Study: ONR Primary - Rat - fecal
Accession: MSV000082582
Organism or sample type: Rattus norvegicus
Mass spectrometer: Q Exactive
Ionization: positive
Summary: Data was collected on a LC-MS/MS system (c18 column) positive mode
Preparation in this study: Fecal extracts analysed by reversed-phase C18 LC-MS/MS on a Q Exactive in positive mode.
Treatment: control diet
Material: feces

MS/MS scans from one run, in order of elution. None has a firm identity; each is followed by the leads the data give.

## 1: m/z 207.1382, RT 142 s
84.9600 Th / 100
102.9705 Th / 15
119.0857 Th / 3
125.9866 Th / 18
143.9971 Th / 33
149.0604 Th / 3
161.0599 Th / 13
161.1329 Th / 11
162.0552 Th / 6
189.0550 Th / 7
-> Ion formula C13H19O2+; adduct and structure open. A better scan would help confirm this. Much of the strong signal is not assigned to this ion.

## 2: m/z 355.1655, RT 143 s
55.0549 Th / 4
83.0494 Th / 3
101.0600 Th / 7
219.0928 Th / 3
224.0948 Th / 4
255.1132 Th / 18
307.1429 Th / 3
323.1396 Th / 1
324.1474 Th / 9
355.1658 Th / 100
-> Ion formula probably C20H23N2O4+. This ion alone may not settle the call. Estimated probability 0.54.
Assigned peaks: 355.1658 = precursor; 324.1474 = C19H20N2O3+•; 323.1396 = C19H19N2O3+ loss of CH4O; 255.1132 = C15H15N2O2+ loss of C5H8O2; 224.0948 = C14H12N2O+•; 219.0928 = C15H11N2+ loss of C5H12O4; 101.0600 = C5H9O2+; 83.0494 = C5H7O+; 55.0549 = C4H7+

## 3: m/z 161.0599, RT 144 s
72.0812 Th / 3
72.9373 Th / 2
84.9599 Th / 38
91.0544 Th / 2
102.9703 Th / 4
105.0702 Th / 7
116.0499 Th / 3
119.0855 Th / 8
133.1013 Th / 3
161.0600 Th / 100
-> Ion formula probably C10H9O2+.

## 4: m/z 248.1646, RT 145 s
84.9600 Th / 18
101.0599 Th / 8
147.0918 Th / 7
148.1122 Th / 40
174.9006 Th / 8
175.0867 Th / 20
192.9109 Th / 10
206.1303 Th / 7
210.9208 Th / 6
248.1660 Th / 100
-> Ion formula probably C15H22NO2+.

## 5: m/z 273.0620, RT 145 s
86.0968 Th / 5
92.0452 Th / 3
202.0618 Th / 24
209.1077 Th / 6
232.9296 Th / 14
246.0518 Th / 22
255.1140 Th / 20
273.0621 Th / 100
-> Ion formula probably C12H9N4O4+. A better scan would help confirm this.

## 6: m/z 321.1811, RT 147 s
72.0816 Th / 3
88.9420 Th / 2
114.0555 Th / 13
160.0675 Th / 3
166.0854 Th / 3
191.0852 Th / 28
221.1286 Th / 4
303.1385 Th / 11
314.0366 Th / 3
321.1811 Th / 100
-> Small ions: 114.0555 C5H8NO2+, 72.0816 C4H10N+.

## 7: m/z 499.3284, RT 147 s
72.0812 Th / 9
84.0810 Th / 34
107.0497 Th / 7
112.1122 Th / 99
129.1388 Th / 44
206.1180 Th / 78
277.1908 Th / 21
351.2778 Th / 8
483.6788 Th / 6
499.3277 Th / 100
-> [M+H]+ of C28H42N4O4; a weak lead is O=C(CCc1ccccc1O)NCCCNCCCCNCCCNC(=O)CCc1ccccc1O or something close to it. Likely class: Phenols. Estimated probability 0.51.
Chance of each structure for C28H42N4O4 [M+H]+: O=C(CCc1ccccc1O)NCCCNCCCCNCCCNC(=O)CCc1ccccc1O: 17%; NCCCNCCCCN(CCCNC(=O)CCc1ccc(O)cc1)C(=O)CCc1ccc(O)cc1 (in silico): 7%; O=C(CCc1ccc(O)cc1)NCCCNCCCCNCCCNC(=O)CCc1ccc(O)cc1: 4%; none of these: 72%
Assigned peaks: 499.3277 = precursor; 277.1908 = C16H25N2O2+; 206.1180 = C12H16NO2+; 129.1388 = C7H17N2+; 112.1122 = C7H14N+; 107.0497 = C7H7O+; 84.0810 = C5H10N+; 72.0812 = C4H10N+

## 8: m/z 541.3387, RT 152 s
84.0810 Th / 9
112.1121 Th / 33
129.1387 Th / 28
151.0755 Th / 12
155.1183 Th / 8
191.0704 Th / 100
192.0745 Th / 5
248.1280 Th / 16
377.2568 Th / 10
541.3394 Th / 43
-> C30H45N4O5+; most likely C30H44N4O5 as [M+H]+. No structure assigned. Estimated probability 0.90.
Assigned peaks: 541.3394 = precursor; 248.1280 = C14H18NO3+; 191.0704 = C11H11O3+; 155.1183 = C8H15N2O+; 151.0755 = C9H11O2+; 129.1387 = C7H17N2+; 112.1121 = C7H14N+; 84.0810 = C5H10N+

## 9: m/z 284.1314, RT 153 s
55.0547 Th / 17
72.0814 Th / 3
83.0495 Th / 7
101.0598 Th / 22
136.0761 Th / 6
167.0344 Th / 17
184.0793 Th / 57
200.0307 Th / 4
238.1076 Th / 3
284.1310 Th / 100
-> Small ions: 136.0761 C8H10NO+, 101.0598 C5H9O2+, 83.0495 C5H7O+, 72.0814 C4H10N+, 55.0547 C4H7+.

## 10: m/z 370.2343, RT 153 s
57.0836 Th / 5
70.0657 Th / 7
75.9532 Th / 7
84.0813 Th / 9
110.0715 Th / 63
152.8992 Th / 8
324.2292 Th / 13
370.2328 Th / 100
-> Ion formula probably C18H32N3O5+. Estimated probability 0.84.
Assigned peaks: 370.2328 = precursor; 324.2292 = C17H30N3O3+ loss of CH2O2; 110.0715 = C5H8N3+; 84.0813 = C5H10N+; 70.0657 = C4H8N+

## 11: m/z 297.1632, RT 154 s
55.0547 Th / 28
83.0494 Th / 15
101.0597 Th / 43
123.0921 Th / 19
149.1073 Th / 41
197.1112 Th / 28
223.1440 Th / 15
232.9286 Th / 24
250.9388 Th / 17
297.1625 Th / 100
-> Ranked ion formulas (unconfirmed): C15H25N2O2S+ 0.61. Top candidate: [M+H]+ of C15H24N2O2S. Under C15H25N2O2S+: assigned ions: 223.1440 C12H19N2O2+, 197.1112 C10H17N2S+, 149.1073 C9H13N2+, 123.0921 C7H11N2+, 101.0597 C5H9O2+, 83.0494 C5H7O+, 55.0547 C4H7+.

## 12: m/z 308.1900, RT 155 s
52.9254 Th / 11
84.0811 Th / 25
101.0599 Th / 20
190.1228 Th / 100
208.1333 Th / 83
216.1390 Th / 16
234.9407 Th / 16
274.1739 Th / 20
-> Small ions: 101.0599 C5H9O2+, 84.0811 C5H10N+.

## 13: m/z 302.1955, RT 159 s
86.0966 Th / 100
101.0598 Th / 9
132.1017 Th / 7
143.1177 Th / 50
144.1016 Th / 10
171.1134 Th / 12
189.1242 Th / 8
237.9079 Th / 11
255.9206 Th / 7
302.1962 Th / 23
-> Ion formula probably C15H28NO5+. A better scan would help confirm this. Estimated probability 0.70.
Assigned peaks: 302.1962 = precursor; 144.1016 = C7H14NO2+ loss of C8H14O3; 132.1017 = C6H14NO2+ loss of C9H14O3; 101.0598 = C5H9O2+; 86.0966 = C5H12N+

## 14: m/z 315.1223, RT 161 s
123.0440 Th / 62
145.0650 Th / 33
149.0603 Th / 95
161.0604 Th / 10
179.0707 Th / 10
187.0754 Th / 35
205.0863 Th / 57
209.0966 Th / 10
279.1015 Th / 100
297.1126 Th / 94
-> [M+H]+ of C18H18O5; a weak lead is 5-Hydroxyenterolactone, O=C1OCC(Cc2cccc(O)c2)C1Cc1cc(O)cc(O)c1 or something close to it. Estimated probability 0.51.
Chance of each structure for C18H18O5 [M+H]+: 4-Hydroxyenterolactone, O=C1OCC(Cc2cccc(O)c2)C1Cc1ccc(O)c(O)c1: 14%; 4'-Hydroxyenterolactone, O=C1OCC(Cc2ccc(O)c(O)c2)C1Cc1cccc(O)c1: 11%; 5-Hydroxyenterolactone, O=C1OCC(Cc2cccc(O)c2)C1Cc1cc(O)cc(O)c1: 5%; 2'-Hydroxyenterolactone, O=C1OCC(Cc2cccc(O)c2O)C1Cc1cccc(O)c1: 5%; 2-Hydroxyenterolactone, O=C1OCC(Cc2cccc(O)c2)C1Cc1cccc(O)c1O: 4%; none of these: 61%
Assigned peaks: 297.1126 = C18H17O4+ loss of H2O; 279.1015 = C18H15O3+ loss of 2 H2O; 209.0966 = C15H13O+ loss of C3H6O4; 205.0863 = C12H13O3+ loss of C6H6O2; 187.0754 = C12H11O2+ loss of C6H8O3; 179.0707 = C10H11O3+ loss of C8H8O2; 161.0604 = C10H9O2+ loss of C8H10O3; 149.0603 = C9H9O2+ loss of C9H10O3; 145.0650 = C10H9O+ loss of C8H10O4; 123.0440 = C7H7O2+ loss of C11H12O3

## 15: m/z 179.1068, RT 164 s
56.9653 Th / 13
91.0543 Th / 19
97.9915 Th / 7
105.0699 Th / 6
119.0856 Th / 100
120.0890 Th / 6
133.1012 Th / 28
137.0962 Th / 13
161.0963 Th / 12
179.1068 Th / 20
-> C11H15O2+; most likely C11H14O2 as [M+H]+. No structure assigned. Estimated probability 0.77.
Assigned peaks: 179.1068 = precursor; 161.0963 = C11H13O+ loss of H2O; 137.0962 = C9H13O+ loss of C2H2O; 133.1012 = C10H13+ loss of CH2O2; 119.0856 = C9H11+ loss of C2H4O2; 105.0699 = C8H9+ loss of C3H6O2; 91.0543 = C7H7+ loss of C4H8O2

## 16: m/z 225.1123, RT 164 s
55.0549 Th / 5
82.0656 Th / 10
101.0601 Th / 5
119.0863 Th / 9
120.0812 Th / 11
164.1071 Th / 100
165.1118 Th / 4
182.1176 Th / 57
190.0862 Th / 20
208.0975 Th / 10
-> Small ions: 164.1071 C10H14NO+, 120.0812 C8H10N+, 119.0863 C9H11+, 82.0656 C5H8N+.

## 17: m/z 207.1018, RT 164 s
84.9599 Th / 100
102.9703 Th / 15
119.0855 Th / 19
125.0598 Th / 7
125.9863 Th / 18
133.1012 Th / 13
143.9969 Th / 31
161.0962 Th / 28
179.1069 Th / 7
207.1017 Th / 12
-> Ion formula C12H15O3+; adduct and structure open. Much of the strong signal is not assigned to this ion.

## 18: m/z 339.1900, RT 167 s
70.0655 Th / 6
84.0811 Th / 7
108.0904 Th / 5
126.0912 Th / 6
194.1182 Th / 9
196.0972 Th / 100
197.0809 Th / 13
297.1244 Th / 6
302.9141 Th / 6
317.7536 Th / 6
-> Ion formula probably C17H27N2O5+. A better scan would help confirm this. Estimated probability 0.53.
Assigned peaks: 197.0809 = C10H13O4+ loss of C7H14N2O; 196.0972 = C10H14NO3+ loss of C7H13NO2; 194.1182 = C11H16NO2+ loss of C6H11NO3; 126.0912 = C7H12NO+; 84.0811 = C5H10N+; 70.0655 = C4H8N+

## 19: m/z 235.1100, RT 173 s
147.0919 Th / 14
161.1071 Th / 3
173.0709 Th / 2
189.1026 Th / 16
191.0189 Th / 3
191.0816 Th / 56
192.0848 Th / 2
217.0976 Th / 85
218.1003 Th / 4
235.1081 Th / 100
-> C12H15N2O3+; most likely C12H14N2O3 as [M+H]+. No structure assigned. Estimated probability 0.86.
Assigned peaks: 235.1081 = precursor; 217.0976 = C12H13N2O2+ loss of H2O; 191.0816 = C10H11N2O2+ loss of C2H4O; 189.1026 = C11H13N2O+ loss of CH2O2; 147.0919 = C9H11N2+ loss of C3H4O3

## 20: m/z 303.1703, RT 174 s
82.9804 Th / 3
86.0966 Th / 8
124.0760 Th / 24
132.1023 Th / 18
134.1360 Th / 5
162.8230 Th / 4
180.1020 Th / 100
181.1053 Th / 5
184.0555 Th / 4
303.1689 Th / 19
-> Ion formula probably C17H23N2O3+. Estimated probability 0.53.
Assigned peaks: 303.1689 = precursor; 180.1020 = C10H14NO2+ loss of C7H9NO; 132.1023 = C6H14NO2+ loss of C11H9NO; 124.0760 = C7H10NO+ loss of C10H13NO2; 86.0966 = C5H12N+

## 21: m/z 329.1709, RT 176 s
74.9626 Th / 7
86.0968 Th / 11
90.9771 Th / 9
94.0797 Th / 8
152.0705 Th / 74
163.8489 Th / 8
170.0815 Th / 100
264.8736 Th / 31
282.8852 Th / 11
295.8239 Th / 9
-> C15H25N2O6+; most likely C15H24N2O6 as [M+H]+. No structure assigned. Likely class: Carboxylic acids and derivatives. A better scan would help confirm this. Estimated probability 0.82.
Assigned peaks: 170.0815 = C8H12NO3+ loss of C7H13NO3; 152.0705 = C8H10NO2+ loss of C7H15NO4; 86.0968 = C5H12N+

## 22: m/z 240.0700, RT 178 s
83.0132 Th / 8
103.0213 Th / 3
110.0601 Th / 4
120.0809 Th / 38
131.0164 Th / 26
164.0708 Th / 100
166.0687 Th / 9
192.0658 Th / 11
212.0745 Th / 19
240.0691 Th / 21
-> Ion formula probably C11H14NO3S+. Estimated probability 0.58.
Chance of each structure for C11H13NO3S [M+H]+: CSCCC1C(=O)OCc2ccc(C=O)n21: 10%; none of these: 90%
Assigned peaks: 240.0691 = precursor; 212.0745 = C10H14NO2S+ loss of CO; 192.0658 = C10H10NO3+ loss of CH4S; 166.0687 = C9H12NS+ loss of C2H2O3; 164.0708 = C9H10NO2+ loss of C2H4OS; 131.0164 = C5H7O2S+ loss of C6H7NO; 120.0809 = C8H10N+ loss of C3H4O3S; 110.0601 = C6H8NO+ loss of C5H6O2S; 83.0132 = C4H3O2+ loss of C7H11NOS

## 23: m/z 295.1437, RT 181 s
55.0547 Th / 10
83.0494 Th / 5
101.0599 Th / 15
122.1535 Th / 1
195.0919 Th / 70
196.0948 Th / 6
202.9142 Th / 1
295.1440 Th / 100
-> Tentatively 5-(2-phenylbenzimidazol-1-yl)pentanoic acid, O=C(O)CCCCn1c(-c2ccccc2)nc2ccccc21 (C18H18N2O2, [M+H]+). Estimated probability 0.62.
Chance of each structure for C18H18N2O2 [M+H]+: 5-(2-phenylbenzimidazol-1-yl)pentanoic acid, O=C(O)CCCCn1c(-c2ccccc2)nc2ccccc21: 62%; 5-(acridin-9-ylamino)pentanoic acid, O=C(O)CCCCNc1c2ccccc2nc2ccccc12: 3%; none of these: 35%
Assigned peaks: 295.1440 = precursor; 195.0919 = C13H11N2+ loss of C5H8O2; 101.0599 = C5H9O2+ loss of C13H10N2; 83.0494 = C5H7O+; 55.0547 = C4H7+

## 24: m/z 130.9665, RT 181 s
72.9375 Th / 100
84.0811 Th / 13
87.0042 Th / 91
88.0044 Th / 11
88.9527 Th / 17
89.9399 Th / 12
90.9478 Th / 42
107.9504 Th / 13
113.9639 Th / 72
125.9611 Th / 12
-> Reads as iron adduct ion (FeC2H5NO2+). Estimated probability 0.97.

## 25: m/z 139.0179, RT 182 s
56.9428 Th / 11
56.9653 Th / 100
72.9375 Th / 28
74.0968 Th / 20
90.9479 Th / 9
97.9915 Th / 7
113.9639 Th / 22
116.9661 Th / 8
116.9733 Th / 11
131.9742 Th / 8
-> Reads as inorganic or metal-containing ion. Estimated probability 0.80.

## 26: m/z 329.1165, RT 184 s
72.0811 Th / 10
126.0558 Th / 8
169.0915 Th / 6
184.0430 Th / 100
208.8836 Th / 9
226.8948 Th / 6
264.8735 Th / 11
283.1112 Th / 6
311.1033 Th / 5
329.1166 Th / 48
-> Ranked ion formulas (unconfirmed): C14H21N2O5S+ 0.73. Top candidate: [M+H]+ of C14H20N2O5S. Under C14H21N2O5S+: fragments: 283.1112 C13H19N2O3S+, 184.0430 C8H10NO2S+, 126.0558 C6H8NO2+, 72.0811 C4H10N+.

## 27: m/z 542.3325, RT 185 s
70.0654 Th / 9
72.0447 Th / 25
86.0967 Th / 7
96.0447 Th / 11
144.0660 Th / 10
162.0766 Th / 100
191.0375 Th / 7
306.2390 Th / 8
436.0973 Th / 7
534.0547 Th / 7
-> Ranked ion formulas (unconfirmed): C28H48NO9+ 0.70. Under C28H48NO9+: assigned ions: 162.0766 C6H12NO4+, 144.0660 C6H10NO3+, 96.0447 C5H6NO+, 86.0967 C5H12N+, 72.0447 C3H6NO+, 70.0654 C4H8N+.

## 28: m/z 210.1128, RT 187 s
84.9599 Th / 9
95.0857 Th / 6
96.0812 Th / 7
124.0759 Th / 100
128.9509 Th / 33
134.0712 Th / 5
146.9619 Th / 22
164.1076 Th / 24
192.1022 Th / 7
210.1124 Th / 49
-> C11H16NO3+; most likely C11H15NO3 as [M+H]+. No structure assigned. Estimated probability 0.72.
Assigned peaks: 210.1124 = precursor; 192.1022 = C11H14NO2+ loss of H2O; 164.1076 = C10H14NO+ loss of CH2O2; 124.0759 = C7H10NO+ loss of C4H6O2; 96.0812 = C6H10N+ loss of C5H6O3; 95.0857 = C7H11+ loss of C4H5NO3

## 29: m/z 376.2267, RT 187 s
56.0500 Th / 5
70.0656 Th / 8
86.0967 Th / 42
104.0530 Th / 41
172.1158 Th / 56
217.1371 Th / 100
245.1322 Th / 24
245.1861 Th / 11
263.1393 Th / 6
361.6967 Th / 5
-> C17H34N3O4S+; most likely C17H33N3O4S as [M+H]+. No structure assigned. Likely class: Carboxylic acids and derivatives. A better scan would help confirm this. Estimated probability 0.89.
Assigned peaks: 245.1861 = C12H25N2O3+ loss of C5H9NOS; 245.1322 = C11H21N2O2S+ loss of C6H13NO2; 217.1371 = C10H21N2OS+ loss of C7H13NO3; 172.1158 = C9H18NS+; 104.0530 = C4H10NS+; 86.0967 = C5H12N+; 70.0656 = C4H8N+; 56.0500 = C3H6N+

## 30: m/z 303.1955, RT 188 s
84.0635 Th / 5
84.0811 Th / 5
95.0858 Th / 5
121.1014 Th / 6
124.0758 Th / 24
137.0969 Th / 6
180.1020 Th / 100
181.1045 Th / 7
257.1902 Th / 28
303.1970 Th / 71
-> Ion formula C19H27O3+; adduct and structure open. A better scan would help confirm this. Much of the strong signal is not assigned to this ion.

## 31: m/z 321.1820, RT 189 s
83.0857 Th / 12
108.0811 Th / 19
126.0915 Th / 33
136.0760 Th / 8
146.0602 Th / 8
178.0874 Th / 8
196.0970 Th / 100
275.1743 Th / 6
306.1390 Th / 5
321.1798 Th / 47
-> Ion formula probably C17H25N2O4+. Estimated probability 0.81.
Assigned peaks: 321.1798 = precursor; 196.0970 = C10H14NO3+ loss of C7H11NO; 178.0874 = C10H12NO2+ loss of C7H13NO2; 146.0602 = C9H8NO+ loss of C8H17NO3; 136.0760 = C8H10NO+ loss of C9H15NO3; 126.0915 = C7H12NO+ loss of C10H13NO3; 108.0811 = C7H10N+; 83.0857 = C6H11+

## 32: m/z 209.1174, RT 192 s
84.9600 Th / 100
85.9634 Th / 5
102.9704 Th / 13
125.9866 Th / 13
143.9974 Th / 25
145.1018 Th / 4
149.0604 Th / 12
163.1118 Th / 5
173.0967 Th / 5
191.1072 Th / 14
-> Ion formula C12H17O3+; adduct and structure open. A better scan would help confirm this. Much of the strong signal is not assigned to this ion.

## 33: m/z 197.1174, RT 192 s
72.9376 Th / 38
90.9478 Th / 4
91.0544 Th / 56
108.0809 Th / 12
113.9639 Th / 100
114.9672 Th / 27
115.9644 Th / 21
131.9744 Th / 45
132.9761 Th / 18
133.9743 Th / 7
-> Ion formula C11H17O3+; adduct and structure open. A better scan would help confirm this. Much of the strong signal is not assigned to this ion.

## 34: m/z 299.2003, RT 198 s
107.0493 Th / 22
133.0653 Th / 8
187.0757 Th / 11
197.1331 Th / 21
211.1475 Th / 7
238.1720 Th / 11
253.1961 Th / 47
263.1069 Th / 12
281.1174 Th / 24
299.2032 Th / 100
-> Neutral losses: CH2O2 to 253.1961. Small ions: 107.0493 C7H7O+.
